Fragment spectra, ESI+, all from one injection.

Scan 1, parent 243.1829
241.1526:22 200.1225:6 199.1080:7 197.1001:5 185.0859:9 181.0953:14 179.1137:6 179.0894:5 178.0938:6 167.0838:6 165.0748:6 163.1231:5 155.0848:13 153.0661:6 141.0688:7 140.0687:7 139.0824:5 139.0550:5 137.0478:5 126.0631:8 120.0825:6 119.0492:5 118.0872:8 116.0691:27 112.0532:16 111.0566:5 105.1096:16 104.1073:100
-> By mass alone: 118.0872 C5H12NO2+, 116.0691 C5H10NO2+, 111.0566 C5H7N2O+, 104.1073 C5H14NO+. RT 18 s.

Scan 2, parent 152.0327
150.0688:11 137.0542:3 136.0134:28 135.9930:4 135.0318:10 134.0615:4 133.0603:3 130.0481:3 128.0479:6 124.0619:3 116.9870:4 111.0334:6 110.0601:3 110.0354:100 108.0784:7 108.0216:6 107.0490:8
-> Best ion formula, uncertain: C7H6NO3+. A better scan would help confirm this. RT 21 s.
Ranked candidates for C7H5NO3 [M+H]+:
2-Nitrobenzaldehyde, O=Cc1ccccc1[N+](=O)[O-] 11%
other 89%

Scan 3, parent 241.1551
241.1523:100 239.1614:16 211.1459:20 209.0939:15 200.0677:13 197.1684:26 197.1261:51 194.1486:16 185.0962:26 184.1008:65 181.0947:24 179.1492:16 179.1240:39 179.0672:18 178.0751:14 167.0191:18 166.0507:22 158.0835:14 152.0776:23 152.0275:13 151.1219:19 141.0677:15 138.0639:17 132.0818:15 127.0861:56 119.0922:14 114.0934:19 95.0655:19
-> Precursor loses CH2O to 211.1459. Tentative formulas, best first: C12H21N2O3+, score 0.09. RT 48 s.

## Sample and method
Source given for the study: animalia
Mass spectrometer: maXis
Preparation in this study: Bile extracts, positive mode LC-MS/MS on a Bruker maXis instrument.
Method: positive mode LC-MS/MS, maXis
Material: bile
Dataset: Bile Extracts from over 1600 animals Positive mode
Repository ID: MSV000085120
